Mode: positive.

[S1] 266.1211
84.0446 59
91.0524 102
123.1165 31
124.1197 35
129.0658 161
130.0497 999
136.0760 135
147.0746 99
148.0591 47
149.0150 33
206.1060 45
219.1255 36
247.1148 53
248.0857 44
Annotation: Tentative composition C13H17N2O4+. What was isolated is the M+1 isotope of that ion. Estimated probability 0.56. Elutes at 147 s.

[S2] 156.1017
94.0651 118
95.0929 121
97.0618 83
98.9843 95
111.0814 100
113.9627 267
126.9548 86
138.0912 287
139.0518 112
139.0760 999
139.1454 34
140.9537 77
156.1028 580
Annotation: Mass differences fit NH3 to 139.0760, H2O to 138.0912. Tentative composition C8H14NO2+. Estimated probability 0.87. Elutes at 159 s.

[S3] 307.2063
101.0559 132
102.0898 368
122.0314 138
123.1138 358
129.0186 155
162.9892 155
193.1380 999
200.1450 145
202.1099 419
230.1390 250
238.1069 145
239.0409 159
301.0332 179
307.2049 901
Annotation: No confident match or formula. Elutes at 190 s.

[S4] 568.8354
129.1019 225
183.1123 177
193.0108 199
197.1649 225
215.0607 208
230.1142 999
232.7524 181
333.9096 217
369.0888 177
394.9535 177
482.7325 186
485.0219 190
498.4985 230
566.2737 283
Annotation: Small ions: 129.1019 C6H13N2O+. Elutes at 207 s.

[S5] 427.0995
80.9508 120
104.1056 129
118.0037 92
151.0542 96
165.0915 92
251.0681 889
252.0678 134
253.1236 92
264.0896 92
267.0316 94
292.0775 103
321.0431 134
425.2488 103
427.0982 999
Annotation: Mass differences fit C6H8O6 to 251.0681. Tentative composition C20H20NaO9+. Estimated probability 0.53. Elutes at 252 s.

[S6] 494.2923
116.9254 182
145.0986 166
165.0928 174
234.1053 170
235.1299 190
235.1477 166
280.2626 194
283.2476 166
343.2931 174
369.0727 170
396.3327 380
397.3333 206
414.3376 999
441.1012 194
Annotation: Tentative composition C27H44NO5S+. Elutes at 277 s.

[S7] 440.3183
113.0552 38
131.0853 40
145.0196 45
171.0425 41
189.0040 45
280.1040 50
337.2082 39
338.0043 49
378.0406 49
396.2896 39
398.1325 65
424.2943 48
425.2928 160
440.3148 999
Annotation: Small ions: 131.0853 C10H11+. Elutes at 280 s.

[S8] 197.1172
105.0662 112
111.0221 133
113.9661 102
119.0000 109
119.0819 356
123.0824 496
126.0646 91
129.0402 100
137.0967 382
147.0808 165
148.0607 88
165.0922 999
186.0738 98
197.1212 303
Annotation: Mass differences fit C2H4O2 to 137.0967. Tentative composition C11H17O3+. This ion alone may not settle the call. Elutes at 289 s.

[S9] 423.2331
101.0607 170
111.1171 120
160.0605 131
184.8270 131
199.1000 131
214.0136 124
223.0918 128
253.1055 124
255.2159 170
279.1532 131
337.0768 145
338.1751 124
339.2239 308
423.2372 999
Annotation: Small ions: 111.1171 C8H15+. Elutes at 298 s.

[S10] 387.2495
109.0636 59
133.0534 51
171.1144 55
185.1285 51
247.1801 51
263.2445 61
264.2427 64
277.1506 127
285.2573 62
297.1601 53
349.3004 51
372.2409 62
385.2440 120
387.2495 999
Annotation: Tentative composition C22H36NaO4+. A better scan would help confirm this. Elutes at 479 s.

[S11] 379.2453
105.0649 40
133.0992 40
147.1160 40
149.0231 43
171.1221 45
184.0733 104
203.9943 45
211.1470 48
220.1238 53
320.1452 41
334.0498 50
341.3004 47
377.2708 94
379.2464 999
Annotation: Small ions: 147.1160 C11H15+. Elutes at 510 s.

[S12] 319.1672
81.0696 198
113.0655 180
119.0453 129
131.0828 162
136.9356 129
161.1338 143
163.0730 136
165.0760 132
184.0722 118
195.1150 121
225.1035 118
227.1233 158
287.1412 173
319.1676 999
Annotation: Mass differences fit CH4O to 287.1412. Small ions: 81.0696 C6H9+. Elutes at 516 s.

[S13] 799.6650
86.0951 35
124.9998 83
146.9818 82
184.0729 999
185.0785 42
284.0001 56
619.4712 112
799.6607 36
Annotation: Lipid SM 41:2;O2 (C46H91N2O6P, [M+H]+); chains and positions are not fixed. A better scan would help confirm this. Estimated probability 0.93. Elutes at 864 s.

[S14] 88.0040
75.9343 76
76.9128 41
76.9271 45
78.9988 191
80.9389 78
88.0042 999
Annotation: Reads as inorganic or metal-containing ion. Estimated probability 0.65. Elutes at 883 s.

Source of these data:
Sample origin: Homo sapiens
MS platform: maXis 4G
Study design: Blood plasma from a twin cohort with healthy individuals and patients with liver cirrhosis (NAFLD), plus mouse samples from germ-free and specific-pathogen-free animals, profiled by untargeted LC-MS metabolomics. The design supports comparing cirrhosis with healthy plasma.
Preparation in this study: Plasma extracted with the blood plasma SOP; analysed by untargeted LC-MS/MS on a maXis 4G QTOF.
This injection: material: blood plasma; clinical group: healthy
Project: Nobel twin study blood plasma
Accession: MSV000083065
